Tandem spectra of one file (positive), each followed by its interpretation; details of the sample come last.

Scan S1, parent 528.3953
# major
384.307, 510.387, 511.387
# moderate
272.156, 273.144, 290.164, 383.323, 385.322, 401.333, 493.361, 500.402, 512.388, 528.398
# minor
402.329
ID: C28H54N3O6+; most likely C28H53N3O6 as [M+H]+. No structure assigned. Retention time: 25.6 min.
Assigned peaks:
  272.156 = C12H22N3O4+
  273.144 = C12H21N2O5+
  383.323 = C22H43N2O3+
  384.307 = C22H42NO4+
  385.322 = C25H41N2O+
  401.333 = C22H45N2O4+
  402.329 = C21H44N3O4+
  493.361 = C28H49N2O5+ (H2O + NH3 lost)
  500.402 = C27H54N3O5+ (CO lost)
  510.387 = C28H52N3O5+ (H2O lost)
  528.398 = C28H54N3O6+ precursor

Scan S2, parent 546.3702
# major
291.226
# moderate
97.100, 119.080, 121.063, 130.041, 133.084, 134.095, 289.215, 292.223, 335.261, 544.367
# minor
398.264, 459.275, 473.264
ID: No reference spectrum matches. No formula scored well. Small ions: 97.100 C7H13+. Retention time: 24.6 min.

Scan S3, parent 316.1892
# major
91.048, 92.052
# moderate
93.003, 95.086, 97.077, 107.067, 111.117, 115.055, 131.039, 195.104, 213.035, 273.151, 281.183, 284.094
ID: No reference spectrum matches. No formula scored well. Small ions: 111.117 C8H15+, 97.077 C5H9N2+, 95.086 C7H11+. Retention time: 24.5 min.

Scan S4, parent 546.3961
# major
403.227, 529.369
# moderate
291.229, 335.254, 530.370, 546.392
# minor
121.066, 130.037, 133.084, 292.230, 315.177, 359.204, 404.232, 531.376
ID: C29H56NO8+; most likely C29H52O8 as [M+NH4]+. No structure assigned. Likely class: Benzene and substituted derivatives. Retention time: 25.5 min.
Possible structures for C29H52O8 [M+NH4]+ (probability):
  CCCCCCC(C)(C)c1ccc(OCCOCCOCCOCCOCCOCCOCCO)cc1 (0.08)
  CCCCCCCCCc1ccc(OCCOCCOCCOCCOCCOCCOCCO)cc1 (0.05)
  not listed (0.87)
Assigned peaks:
  121.066 = C8H9O+
  291.229 = C19H31O2+
  315.177 = C16H27O6+
  359.204 = C18H31O7+
  403.227 = C20H35O8+
  529.369 = C29H53O8+ (NH3 lost)
  546.392 = C29H56NO8+ precursor

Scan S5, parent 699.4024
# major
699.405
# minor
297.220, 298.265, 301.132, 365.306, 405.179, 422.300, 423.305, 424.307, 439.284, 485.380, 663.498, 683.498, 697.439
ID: Tentative composition C38H60NaO10+. This scan alone may not settle the call. Retention time: 25.5 min.
Assigned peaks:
  365.306 = C23H41O3+
  699.405 = C38H60NaO10+ precursor

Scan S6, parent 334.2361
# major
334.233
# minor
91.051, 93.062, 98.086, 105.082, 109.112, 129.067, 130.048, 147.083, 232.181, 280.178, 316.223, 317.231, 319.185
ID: Tentative composition C20H32NO3+. Retention time: 24.5 min.

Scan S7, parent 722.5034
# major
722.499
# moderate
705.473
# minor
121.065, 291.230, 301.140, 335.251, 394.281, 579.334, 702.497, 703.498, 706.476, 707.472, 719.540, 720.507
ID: Tentative composition C37H72NO12+. Retention time: 24.9 min.
Assigned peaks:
  121.065 = C8H9O+
  291.230 = C19H31O2+
  301.140 = C18H21O4+
  394.281 = C19H40NO7+
  579.334 = C28H51O12+
  705.473 = C37H69O12+ (NH3 lost)
  722.499 = C37H72NO12+ precursor

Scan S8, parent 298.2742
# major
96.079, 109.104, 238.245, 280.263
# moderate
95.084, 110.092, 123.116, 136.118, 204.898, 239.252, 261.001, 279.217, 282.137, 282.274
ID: Ion formula C18H36NO2+; adduct and structure open. Much of the strong signal is not assigned to this ion. Retention time: 25.6 min.

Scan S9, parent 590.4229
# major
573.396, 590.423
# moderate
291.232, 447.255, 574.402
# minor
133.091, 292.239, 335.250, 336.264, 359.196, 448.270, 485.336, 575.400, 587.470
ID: Tentative composition C31H60NO9+. Retention time: 25.2 min.
Possible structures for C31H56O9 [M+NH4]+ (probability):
  CCCCCCCCCc1ccc(OCCOCCOCCOCCOCCOCCOCCOCCO)cc1 (0.13)
  CCCCCCC(C)(C)c1ccc(OCCOCCOCCOCCOCCOCCOCCOCCO)cc1 (0.07)
  not listed (0.80)
Assigned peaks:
  291.232 = C19H31O2+
  447.255 = C22H39O9+
  573.396 = C31H57O9+ (NH3 lost)
  590.423 = C31H60NO9+ precursor

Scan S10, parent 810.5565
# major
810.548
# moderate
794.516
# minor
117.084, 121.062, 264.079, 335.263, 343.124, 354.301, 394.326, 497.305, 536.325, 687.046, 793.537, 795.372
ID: Tentative composition C41H80NO14+. This scan alone may not settle the call. Retention time: 24.7 min.
Assigned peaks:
  343.124 = C12H23O11+
  354.301 = C21H40NO3+
  394.326 = C24H44NO3+
  794.516 = C40H76NO14+ (CH4 lost)
  810.548 = C41H80NO14+ precursor

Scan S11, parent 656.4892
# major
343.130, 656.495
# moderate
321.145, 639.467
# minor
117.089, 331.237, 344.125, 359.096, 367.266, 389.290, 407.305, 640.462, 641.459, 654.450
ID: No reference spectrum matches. Formula candidates: C37H70NO6S+, score 0.12. Retention time: 25.2 min.

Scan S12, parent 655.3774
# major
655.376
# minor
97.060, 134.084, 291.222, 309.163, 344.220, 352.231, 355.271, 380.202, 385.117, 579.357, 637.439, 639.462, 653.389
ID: Tentative composition C33H60KO10+. Another ion of the same compound would help confirm this. Retention time: 25.6 min.

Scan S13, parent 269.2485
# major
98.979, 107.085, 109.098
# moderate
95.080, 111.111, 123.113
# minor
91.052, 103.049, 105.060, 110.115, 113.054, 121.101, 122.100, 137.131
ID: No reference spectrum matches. No formula scored well. Retention time: 24.6 min.

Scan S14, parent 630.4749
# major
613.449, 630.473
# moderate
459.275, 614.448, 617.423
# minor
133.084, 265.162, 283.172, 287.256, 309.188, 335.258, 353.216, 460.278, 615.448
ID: Tentative composition C31H68NO11+. Retention time: 25.1 min.
Assigned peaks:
  133.084 = C6H13O3+
  265.162 = C12H25O6+
  283.172 = C12H27O7+
  287.256 = C17H35O3+
  309.188 = C14H29O7+
  335.258 = C21H35O3+
  459.275 = C20H43O11+
  613.449 = C31H65O11+ (NH3 lost)
  614.448 = C30H64NO11+ (CH4 lost)
  630.473 = C31H68NO11+ precursor

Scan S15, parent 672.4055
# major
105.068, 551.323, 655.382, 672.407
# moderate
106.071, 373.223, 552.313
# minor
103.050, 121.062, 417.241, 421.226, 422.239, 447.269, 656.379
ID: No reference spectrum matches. Formula candidates: C33H58N3O11+, score 0.30; C31H59N3NaO11+, score 0.09. Retention time: 24.3 min.

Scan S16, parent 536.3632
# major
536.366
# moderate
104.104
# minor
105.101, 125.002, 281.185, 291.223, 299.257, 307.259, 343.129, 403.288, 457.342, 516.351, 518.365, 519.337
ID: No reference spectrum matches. No formula scored well. Losses from the precursor: NH3 to 519.337, HF to 516.351. Small ions: 105.101 C4H13N2O+. Retention time: 24.7 min.

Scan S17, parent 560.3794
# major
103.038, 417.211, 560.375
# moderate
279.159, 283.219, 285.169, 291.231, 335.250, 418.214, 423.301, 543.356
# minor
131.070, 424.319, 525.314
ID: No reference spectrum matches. No formula scored well. Small ions: 103.038 C4H7O3+. Retention time: 25.7 min.

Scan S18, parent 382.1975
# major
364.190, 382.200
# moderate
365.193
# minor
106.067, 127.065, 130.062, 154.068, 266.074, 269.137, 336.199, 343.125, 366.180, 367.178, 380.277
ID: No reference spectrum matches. Formula candidates: C16H33NO7P+, score 0.84. Top candidate: [M+H]+ of C16H32NO7P. Retention time: 25.2 min.

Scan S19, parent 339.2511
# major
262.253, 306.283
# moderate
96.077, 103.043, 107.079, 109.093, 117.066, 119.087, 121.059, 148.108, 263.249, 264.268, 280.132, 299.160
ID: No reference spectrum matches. No formula scored well. Small ions: 107.079 C3H11N2O2+. Retention time: 24.1 min.

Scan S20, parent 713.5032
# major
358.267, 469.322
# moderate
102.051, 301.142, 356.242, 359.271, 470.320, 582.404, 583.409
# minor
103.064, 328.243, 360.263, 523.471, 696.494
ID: Tentative composition C37H69N4O9+. Retention time: 25.1 min.
Possible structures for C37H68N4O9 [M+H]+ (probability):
  Gageotetrin C, CCC(C)CC(C)CCCCC(O)CC(=O)NC(CCC(=O)O)C(=O)NC(CC(C)C)C(=O)NC(CC(C)C)C(=O)NC(CC(C)C)C(=O)O (0.29)
  Gageopeptide A, CCC(C)CCCCCCCC(O)CC(=O)NC(CC(C)C)C(=O)NC(CCC(=O)O)C(=O)NC(CC(C)C)C(=O)NC(CC(C)C)C(=O)O (0.11)
  Gageopeptide C, CCC(C)CC(C)CCCCC(O)CC(=O)NC(CC(C)C)C(=O)NC(CCC(=O)O)C(=O)NC(CC(C)C)C(=O)NC(CC(C)C)C(=O)O (0.03)
  not listed (0.57)
Assigned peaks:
  328.243 = C18H34NO4+
  356.242 = C19H34NO5+
  358.267 = C18H36N3O4+
  470.320 = C24H44N3O6+
  582.404 = C31H56N3O7+

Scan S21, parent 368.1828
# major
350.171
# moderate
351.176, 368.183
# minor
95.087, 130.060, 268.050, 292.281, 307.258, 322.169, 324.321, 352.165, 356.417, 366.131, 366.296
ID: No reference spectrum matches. Formula candidates: C17H26N3O6+, score 0.35. Losses from the precursor: H2O to 350.171. Retention time: 24.2 min.

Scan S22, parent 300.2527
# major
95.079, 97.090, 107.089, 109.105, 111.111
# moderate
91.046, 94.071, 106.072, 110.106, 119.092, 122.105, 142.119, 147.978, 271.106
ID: Tentative composition C17H34NO3+. Much of the strong signal is not assigned to this ion. Retention time: 25.5 min.

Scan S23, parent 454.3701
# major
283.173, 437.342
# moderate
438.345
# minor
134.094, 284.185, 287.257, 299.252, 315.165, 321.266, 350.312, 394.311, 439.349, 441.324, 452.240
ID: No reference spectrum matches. No formula scored well. Losses from the precursor: NH3 to 437.342. Retention time: 25.5 min.

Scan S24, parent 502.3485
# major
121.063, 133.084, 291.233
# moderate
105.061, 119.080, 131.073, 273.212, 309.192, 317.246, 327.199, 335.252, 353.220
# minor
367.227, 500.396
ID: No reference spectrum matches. No formula scored well. Retention time: 24.8 min.

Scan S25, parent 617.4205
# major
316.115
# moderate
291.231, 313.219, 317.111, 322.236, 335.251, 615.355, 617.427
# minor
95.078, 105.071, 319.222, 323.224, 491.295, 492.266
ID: C33H61O10+; most likely C33H60O10 as [M+H]+. No structure assigned. This scan alone may not settle the call. Retention time: 25.6 min.
Possible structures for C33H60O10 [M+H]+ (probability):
  Nonoxynol-9, CCCCCCCCCc1ccc(OCCOCCOCCOCCOCCOCCOCCOCCOCCO)cc1 (0.19)
  CCC(C)CC(C)(CC)c1ccc(OCCOCCOCCOCCOCCOCCOCCOCCOCCO)cc1 (0.04)
  CCCCCCCCCc1ccccc1OCCOCCOCCOCCOCCOCCOCCOCCOCCO (0.04)
  CCC(C)CCC(CC)c1ccc(OCCOCCOCCOCCOCCOCCOCCOCCOCCO)cc1 (0.03)
  CCCCCCC(C)(C)c1ccc(OCCOCCOCCOCCOCCOCCOCCOCCOCCO)cc1 (0.03)
  not listed (0.67)
Assigned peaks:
  291.231 = C19H31O2+
  319.222 = C20H31O3+
  617.427 = C33H61O10+ precursor

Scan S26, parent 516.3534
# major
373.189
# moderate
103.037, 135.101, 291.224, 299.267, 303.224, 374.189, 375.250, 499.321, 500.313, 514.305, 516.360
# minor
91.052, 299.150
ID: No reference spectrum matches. No formula scored well. Losses from the precursor: NH3 to 499.321. Small ions: 103.037 C4H7O3+. Retention time: 25.8 min.

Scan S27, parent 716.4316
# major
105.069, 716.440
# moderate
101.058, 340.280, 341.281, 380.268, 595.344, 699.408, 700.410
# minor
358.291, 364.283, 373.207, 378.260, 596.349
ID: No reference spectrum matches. Formula candidates: C35H62N3O12+, score 0.34; C39H62N3O7S+, score 0.09. Retention time: 24.2 min.

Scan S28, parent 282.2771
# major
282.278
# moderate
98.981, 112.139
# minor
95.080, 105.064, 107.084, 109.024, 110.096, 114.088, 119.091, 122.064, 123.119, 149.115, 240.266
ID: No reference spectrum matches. No formula scored well. Losses from the precursor: C2H2O to 240.266. Retention time: 24.2 min.

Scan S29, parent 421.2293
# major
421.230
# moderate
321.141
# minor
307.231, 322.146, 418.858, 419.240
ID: Tentatively Tri(butoxyethyl)phosphate, CCCCOCCOP(=O)(OCCOCCCC)OCCOCCCC (C18H39O7P, [M+Na]+). Retention time: 24.3 min.
Possible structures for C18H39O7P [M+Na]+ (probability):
  Tri(butoxyethyl)phosphate, CCCCOCCOP(=O)(OCCOCCCC)OCCOCCCC (0.60)
  not listed (0.40)
Assigned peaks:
  321.141 = C12H27NaO6P+
  421.230 = C18H39NaO7P+ precursor

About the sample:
Organism or sample type: Bacteria (unidentified marine isolate)
Mass spectrometer: micrOTOF-Q II
Run details: insecticidal activity class: C; material: bacterial culture extract; extract: ethyl acetate; medium: A1 liquid medium; method: C18 reverse phase, ESI positive, micrOTOF-Q II
Data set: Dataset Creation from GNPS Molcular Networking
Keywords: Marine, Bacteria
